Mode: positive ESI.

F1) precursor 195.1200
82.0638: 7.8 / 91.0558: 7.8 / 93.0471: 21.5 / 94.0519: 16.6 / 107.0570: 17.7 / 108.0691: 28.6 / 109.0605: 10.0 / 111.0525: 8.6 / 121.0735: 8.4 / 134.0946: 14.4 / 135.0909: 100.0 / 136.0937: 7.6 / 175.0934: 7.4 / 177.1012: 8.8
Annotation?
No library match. Formula: undetermined. Elutes at 2.7 min.

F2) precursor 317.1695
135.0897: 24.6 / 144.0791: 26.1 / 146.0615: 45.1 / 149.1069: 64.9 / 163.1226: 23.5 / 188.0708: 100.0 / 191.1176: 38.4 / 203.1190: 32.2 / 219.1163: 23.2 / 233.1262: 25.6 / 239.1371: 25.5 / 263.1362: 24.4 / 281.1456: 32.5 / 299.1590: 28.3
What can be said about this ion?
Likely formula C14H24N2O6 ([M+H]+, ion C14H25N2O6+). Class: Diazines. A better scan would help confirm this. (p = 0.87). Elutes at 3.0 min.
Assigned peaks: 149.1069: C9H13N2+ (C5H12O6 lost) | 163.1226: C10H15N2+ (C4H10O6 lost) | 188.0708: C11H10NO2+ (C3H15NO4 lost) | 191.1176: C11H15N2O+ (C3H10O5 lost) | 203.1190: C12H15N2O+ (C2H10O5 lost) | 299.1590: C14H23N2O5+ (H2O lost)
Ranked candidates for C14H24N2O6 [M+H]+: CC(c1cnc(C(C)C(O)C(O)CO)cn1)C(O)C(O)CO 15% | none of these 85%

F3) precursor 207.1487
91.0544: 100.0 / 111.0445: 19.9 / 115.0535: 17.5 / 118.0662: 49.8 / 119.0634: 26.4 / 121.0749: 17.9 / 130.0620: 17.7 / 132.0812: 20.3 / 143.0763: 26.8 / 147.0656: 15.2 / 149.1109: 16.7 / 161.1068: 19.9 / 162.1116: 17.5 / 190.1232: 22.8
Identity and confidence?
Likely formula C12H18N2O ([M+H]+, ion C12H19N2O+). Elutes at 3.2 min.

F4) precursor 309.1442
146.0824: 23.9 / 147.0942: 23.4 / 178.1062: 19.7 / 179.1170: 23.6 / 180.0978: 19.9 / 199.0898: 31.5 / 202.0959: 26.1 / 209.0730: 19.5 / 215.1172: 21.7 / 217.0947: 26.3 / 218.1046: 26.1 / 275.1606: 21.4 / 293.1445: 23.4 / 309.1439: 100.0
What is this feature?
Best ion formula, uncertain: C15H21N2O5+. A better scan would help confirm this. Elutes at 3.3 min.

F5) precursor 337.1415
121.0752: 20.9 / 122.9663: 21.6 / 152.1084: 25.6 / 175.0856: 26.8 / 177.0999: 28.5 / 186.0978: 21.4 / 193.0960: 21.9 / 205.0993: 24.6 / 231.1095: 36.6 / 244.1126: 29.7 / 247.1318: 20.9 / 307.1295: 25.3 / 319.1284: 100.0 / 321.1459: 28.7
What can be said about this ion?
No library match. Formula: undetermined. Losses from the precursor: CH2O to 307.1295, C5H8O4 to 205.0993. Elutes at 3.3 min.

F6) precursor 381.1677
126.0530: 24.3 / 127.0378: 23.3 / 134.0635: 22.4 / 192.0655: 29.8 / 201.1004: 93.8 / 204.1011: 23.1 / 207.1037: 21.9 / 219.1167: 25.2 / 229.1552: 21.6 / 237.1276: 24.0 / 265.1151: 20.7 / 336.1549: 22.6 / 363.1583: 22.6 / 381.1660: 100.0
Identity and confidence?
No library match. Candidate ion formulas, none certain: C15H29N2O7S+ (81% of fragment height). Losses from the precursor: H2O to 363.1583, C6H10O5 to 219.1167. Elutes at 3.4 min.

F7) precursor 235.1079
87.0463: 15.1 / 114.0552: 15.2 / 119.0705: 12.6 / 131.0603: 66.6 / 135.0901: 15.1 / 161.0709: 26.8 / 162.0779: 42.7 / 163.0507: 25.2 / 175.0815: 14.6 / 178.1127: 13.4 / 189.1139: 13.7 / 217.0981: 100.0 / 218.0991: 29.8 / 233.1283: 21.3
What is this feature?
Likely formula C12H14N2O3 ([M+H]+, ion C12H15N2O3+). (p = 0.84). Elutes at 3.4 min.
Assigned peaks: 114.0552: C5H8NO2+ (C7H7NO lost) | 119.0705: C5H11O3+ (C7H4N2 lost) | 131.0603: C8H7N2+ (C4H8O3 lost) | 161.0709: C9H9N2O+ (C3H6O2 lost) | 162.0779: C9H10N2O+• | 163.0507: C8H7N2O2+ (C4H8O lost) | 217.0981: C12H13N2O2+ (H2O lost)
Ranked candidates for C12H14N2O3 [M+H]+: 2-(3-hydroxybutyl)-3H-benzimidazole-5-carboxylic acid, CC(O)CCc1nc2ccc(C(=O)O)cc2[nH]1 19% | none of these 81%

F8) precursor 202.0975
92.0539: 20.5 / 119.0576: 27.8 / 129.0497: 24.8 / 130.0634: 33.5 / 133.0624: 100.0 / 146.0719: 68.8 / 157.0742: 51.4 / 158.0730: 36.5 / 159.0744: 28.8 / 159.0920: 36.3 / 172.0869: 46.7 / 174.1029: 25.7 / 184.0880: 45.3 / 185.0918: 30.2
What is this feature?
Best ion formula, uncertain: C11H12N3O+. Much of the strong signal is not assigned to this ion. Elutes at 3.4 min.

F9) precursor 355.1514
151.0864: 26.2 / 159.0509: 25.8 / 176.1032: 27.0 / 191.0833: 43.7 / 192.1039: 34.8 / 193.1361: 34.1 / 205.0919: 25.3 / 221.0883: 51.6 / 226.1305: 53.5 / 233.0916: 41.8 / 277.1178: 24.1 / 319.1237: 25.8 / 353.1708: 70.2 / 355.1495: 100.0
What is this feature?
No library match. Formula: undetermined. Elutes at 3.4 min.

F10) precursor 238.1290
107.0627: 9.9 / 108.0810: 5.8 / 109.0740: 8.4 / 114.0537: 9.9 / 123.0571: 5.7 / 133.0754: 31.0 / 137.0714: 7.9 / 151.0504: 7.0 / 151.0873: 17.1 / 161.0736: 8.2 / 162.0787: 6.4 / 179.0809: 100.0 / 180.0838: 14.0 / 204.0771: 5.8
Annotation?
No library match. Formula: undetermined. Elutes at 3.4 min.

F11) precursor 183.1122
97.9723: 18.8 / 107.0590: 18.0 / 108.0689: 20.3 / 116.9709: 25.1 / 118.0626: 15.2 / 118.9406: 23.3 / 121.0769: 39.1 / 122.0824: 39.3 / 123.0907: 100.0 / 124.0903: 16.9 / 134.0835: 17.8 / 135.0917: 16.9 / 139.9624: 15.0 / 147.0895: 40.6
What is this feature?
Likely formula C9H14N2O2 ([M+H]+, ion C9H15N2O2+). Elutes at 3.5 min.

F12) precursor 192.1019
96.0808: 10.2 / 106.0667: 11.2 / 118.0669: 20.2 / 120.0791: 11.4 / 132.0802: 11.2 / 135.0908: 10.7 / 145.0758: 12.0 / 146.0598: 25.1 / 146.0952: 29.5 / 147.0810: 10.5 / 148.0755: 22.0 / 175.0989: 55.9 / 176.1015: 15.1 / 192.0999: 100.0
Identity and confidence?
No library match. Candidate ion formulas, none certain: C11H14NO2+ (51% of fragment height). If right, neutral C11H13NO2, [M+H]+. Under C11H14NO2+: main product ions: 148.0755 C9H10NO+, 147.0810 C10H11O+, 146.0952 C10H12N+, 146.0598 C9H8NO+, 132.0802 C9H10N+, 96.0808 C6H10N+. Losses from the precursor: CH3NO to 147.0810, C2H6O to 146.0598, C2H4O2 to 132.0802. Elutes at 3.5 min.

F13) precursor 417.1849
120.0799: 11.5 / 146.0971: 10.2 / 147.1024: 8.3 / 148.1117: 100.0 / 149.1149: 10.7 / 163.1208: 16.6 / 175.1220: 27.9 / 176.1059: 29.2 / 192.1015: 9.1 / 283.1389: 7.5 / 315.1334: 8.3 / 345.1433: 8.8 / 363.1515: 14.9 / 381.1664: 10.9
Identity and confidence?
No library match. Formula: undetermined. Losses from the precursor: 3 H2O to 363.1515. Fragments with one fitting formula: 148.1117 C10H14N+, 146.0971 C10H12N+. Elutes at 3.5 min.

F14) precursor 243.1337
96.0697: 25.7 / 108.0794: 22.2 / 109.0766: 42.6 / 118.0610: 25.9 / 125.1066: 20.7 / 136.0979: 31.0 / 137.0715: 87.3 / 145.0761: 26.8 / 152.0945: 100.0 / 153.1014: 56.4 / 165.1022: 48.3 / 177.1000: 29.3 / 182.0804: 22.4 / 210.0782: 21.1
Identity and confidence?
Best ion formula, uncertain: C11H19N2O4+. This ion alone may not settle the call. (p = 0.87). Elutes at 3.6 min.
Assigned peaks: 109.0766: C6H9N2+ (C5H10O4 lost) | 125.1066: C7H13N2+ (C4H6O4 lost) | 136.0979: C5H14NO3+ (C6H5NO lost) | 137.0715: C7H9N2O+ (C4H10O3 lost) | 145.0761: C9H9N2+ (C2H10O4 lost) | 152.0945: C8H12N2O+• | 153.1014: C8H13N2O+ (C3H6O3 lost) | 165.1022: C9H13N2O+ (C2H6O3 lost) | 182.0804: C9H12NO3+ (C2H7NO lost)

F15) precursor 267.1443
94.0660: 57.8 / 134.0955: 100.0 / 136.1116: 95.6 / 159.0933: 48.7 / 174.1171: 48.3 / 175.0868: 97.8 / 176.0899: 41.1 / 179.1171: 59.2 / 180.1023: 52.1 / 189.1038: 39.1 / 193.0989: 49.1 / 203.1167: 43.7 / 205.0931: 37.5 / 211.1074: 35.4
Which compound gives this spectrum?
Likely formula C12H18N4O3 ([M+H]+, ion C12H19N4O3+). A better scan would help confirm this. (p = 0.70). Elutes at 3.7 min.
Assigned peaks: 94.0660: C6H8N+ (C6H11N3O3 lost) | 134.0955: C9H12N+ (C3H7N3O3 lost) | 136.1116: C9H14N+ (C3H5N3O3 lost) | 175.0868: C10H11N2O+ (C2H8N2O2 lost) | 179.1171: C10H15N2O+ (C2H4N2O2 lost) | 180.1023: C10H14NO2+ (C2H5N3O lost) | 211.1074: C10H15N2O3+ (C2H4N2 lost)

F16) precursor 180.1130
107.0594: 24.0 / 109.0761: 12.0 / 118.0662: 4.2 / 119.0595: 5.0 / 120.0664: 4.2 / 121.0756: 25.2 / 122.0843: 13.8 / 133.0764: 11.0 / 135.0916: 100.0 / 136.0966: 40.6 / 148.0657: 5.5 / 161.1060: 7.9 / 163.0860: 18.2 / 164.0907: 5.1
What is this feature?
Likely formula C9H13N3O ([M+H]+, ion C9H14N3O+). Class: Diazines. (p = 0.80). Elutes at 3.7 min.
Assigned peaks: 107.0594: C6H7N2+ (C3H7NO lost) | 109.0761: C6H9N2+ (C3H5NO lost) | 118.0662: C8H8N+ (CH6N2O lost) | 119.0595: C7H7N2+ (C2H7NO lost) | 121.0756: C7H9N2+ (C2H5NO lost) | 122.0843: C7H10N2+• | 133.0764: C8H9N2+ (CH5NO lost) | 135.0916: C8H11N2+ (CH3NO lost) | 163.0860: C9H11N2O+ (NH3 lost)

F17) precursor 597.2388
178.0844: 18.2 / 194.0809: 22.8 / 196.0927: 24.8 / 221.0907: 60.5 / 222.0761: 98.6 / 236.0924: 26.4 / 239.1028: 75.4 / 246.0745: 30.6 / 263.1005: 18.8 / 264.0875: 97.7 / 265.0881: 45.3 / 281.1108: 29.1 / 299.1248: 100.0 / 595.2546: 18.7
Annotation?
Best ion formula, uncertain: C26H37N4O12+. (p = 0.86). Elutes at 3.8 min.
Assigned peaks: 194.0809: C10H12NO3+ | 196.0927: C5H14N3O5+ | 221.0907: C11H13N2O3+ | 222.0761: C11H12NO4+ | 236.0924: C12H14NO4+ | 239.1028: C11H15N2O4+ | 264.0875: C13H14NO5+ | 299.1248: C13H19N2O6+

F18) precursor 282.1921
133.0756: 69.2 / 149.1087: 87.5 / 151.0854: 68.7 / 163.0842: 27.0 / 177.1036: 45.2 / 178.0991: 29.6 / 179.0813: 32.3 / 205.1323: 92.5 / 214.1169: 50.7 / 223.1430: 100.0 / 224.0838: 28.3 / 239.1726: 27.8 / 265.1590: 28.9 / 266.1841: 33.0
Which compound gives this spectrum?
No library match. Formula: undetermined. Fragments with one fitting formula: 133.0756 C8H9N2+. Elutes at 3.8 min.

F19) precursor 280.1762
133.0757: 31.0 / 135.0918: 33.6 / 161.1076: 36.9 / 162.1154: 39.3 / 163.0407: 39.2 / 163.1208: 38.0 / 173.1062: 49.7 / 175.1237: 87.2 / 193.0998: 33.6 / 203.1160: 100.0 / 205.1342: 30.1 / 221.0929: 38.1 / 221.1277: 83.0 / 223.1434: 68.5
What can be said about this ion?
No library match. Candidate ion formulas, none certain: C13H22N5O2+ (77% of fragment height). Fragments with one fitting formula: 133.0757 C8H9N2+. Elutes at 3.8 min.

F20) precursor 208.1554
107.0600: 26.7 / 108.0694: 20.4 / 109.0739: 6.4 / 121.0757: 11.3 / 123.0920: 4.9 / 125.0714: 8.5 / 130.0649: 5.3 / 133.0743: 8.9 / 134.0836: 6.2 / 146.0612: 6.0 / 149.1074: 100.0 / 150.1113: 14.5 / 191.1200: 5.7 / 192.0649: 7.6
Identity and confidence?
Best ion formula, uncertain: C10H18N5+. The call may need more than this one scan. (p = 0.76). Elutes at 3.8 min.
Assigned peaks: 107.0600: C6H7N2+ (C4H11N3 lost) | 108.0694: C6H8N2+• | 121.0757: C7H9N2+ (C3H9N3 lost) | 123.0920: C7H11N2+ (C3H7N3 lost) | 149.1074: C9H13N2+ (CH5N3 lost)

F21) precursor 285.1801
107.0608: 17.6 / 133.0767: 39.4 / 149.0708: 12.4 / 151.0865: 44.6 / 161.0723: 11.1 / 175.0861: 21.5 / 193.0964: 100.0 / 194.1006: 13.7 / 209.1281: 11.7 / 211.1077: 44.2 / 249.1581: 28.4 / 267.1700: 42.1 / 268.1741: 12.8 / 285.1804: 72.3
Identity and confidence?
Best ion formula, uncertain: C14H25N2O4+. (p = 0.70). Elutes at 3.8 min.
Assigned peaks: 107.0608: C6H7N2+ (C8H18O4 lost) | 133.0767: C8H9N2+ (C6H16O4 lost) | 149.0708: C8H9N2O+ (C6H16O3 lost) | 151.0865: C8H11N2O+ (C6H14O3 lost) | 209.1281: C11H17N2O2+ (C3H8O2 lost) | 211.1077: C10H15N2O3+ (C4H10O lost) | 249.1581: C14H21N2O2+ (2 H2O lost) | 267.1700: C14H23N2O3+ (H2O lost) | 285.1804: C14H25N2O4+ (precursor)

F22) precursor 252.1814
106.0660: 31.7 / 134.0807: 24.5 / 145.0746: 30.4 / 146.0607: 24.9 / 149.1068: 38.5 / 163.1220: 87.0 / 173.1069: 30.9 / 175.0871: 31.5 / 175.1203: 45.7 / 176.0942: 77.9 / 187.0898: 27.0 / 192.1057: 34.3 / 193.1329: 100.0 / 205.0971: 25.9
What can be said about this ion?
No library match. Formula: undetermined. Fragments with one fitting formula: 149.1068 C9H13N2+, 134.0807 C5H12NO3+. Elutes at 3.9 min.

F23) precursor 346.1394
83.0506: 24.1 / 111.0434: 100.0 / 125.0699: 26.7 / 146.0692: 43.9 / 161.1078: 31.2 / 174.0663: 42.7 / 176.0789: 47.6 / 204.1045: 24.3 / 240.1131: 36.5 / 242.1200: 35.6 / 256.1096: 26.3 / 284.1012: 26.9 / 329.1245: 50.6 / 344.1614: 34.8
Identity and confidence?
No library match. Formula: undetermined. Elutes at 3.9 min.

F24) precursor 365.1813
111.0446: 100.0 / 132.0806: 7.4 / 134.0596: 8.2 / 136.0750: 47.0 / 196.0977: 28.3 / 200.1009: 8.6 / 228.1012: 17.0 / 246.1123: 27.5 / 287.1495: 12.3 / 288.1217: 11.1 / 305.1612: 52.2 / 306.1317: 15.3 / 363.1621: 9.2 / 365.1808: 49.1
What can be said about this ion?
Best ion formula, uncertain: C17H25N4O5+. (p = 0.56). Elutes at 3.9 min.
Assigned peaks: 111.0446: C6H7O2+ | 132.0806: C9H10N+ | 134.0596: C8H8NO+ | 136.0750: C8H10NO+ | 196.0977: C10H14NO3+ (C7H11N3O2 lost) | 228.1012: C14H14NO2+ (C3H11N3O3 lost) | 246.1123: C14H16NO3+ (C3H9N3O2 lost) | 287.1495: C15H19N4O2+ (C2H6O3 lost) | 305.1612: C15H21N4O3+ (C2H4O2 lost) | 365.1808: C17H25N4O5+ (precursor)

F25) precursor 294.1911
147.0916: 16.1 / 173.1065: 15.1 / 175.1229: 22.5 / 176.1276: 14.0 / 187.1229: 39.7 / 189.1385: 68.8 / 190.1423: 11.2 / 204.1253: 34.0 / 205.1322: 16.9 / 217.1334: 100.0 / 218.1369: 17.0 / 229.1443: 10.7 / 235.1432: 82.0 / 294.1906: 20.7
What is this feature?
Likely formula C14H23N5O2 ([M+H]+, ion C14H24N5O2+). A better scan would help confirm this. (p = 0.86). Elutes at 4.0 min.
Assigned peaks: 147.0916: C9H11N2+ (C5H13N3O2 lost) | 173.1065: C11H13N2+ (C3H11N3O2 lost) | 175.1229: C11H15N2+ (C3H9N3O2 lost) | 187.1229: C12H15N2+ (C2H9N3O2 lost) | 189.1385: C12H17N2+ (C2H7N3O2 lost) | 204.1253: C10H14N5+ (C4H10O2 lost) | 217.1334: C13H17N2O+ (CH7N3O lost) | 229.1443: C13H17N4+ (CH7NO2 lost) | 235.1432: C13H19N2O2+ (CH5N3 lost) | 294.1906: C14H24N5O2+ (precursor)

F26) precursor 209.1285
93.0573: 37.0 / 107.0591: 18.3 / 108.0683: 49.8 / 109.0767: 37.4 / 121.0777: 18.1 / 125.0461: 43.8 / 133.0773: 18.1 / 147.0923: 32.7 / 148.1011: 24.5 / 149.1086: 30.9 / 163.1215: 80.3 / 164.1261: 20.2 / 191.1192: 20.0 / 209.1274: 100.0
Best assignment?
Composition C11H17N2O2+; not identified further. Elutes at 4.1 min.

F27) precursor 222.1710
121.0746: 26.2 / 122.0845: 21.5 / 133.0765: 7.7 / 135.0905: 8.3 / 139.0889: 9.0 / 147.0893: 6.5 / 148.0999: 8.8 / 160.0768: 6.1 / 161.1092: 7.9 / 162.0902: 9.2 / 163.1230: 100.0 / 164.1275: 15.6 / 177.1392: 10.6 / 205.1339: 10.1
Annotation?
Likely formula C11H19N5 ([M+H]+, ion C11H20N5+). A better scan would help confirm this. (p = 0.89). Elutes at 4.1 min.
Assigned peaks: 122.0845: C7H10N2+• | 133.0765: C8H9N2+ (C3H11N3 lost) | 135.0905: C8H11N2+ (C3H9N3 lost) | 163.1230: C10H15N2+ (CH5N3 lost)

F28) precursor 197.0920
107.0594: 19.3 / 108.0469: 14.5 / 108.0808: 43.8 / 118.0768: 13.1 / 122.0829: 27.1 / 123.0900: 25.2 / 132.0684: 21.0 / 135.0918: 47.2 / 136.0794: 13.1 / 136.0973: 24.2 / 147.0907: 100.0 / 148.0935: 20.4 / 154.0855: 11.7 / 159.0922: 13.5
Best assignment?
Best ion formula, uncertain: C9H13N2O3+. Elutes at 4.1 min.

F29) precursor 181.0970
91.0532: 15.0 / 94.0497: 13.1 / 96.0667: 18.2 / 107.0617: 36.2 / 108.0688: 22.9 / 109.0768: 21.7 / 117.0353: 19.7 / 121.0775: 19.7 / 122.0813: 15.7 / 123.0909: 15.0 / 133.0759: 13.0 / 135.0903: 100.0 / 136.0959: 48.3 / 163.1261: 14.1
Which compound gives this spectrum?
Composition C9H13N2O2+; not identified further. A better scan would help confirm this. Elutes at 4.3 min.

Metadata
Sample origin: Solanum tuberosum
MS platform: maXis Impact
Sample: strain: Atlantic; flesh color: White; material: potato tuber; treatment: Fries; method: C18 reversed-phase, positive polarity, maXis Impact
Data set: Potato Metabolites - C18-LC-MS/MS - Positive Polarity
Tags: Potato metabolites
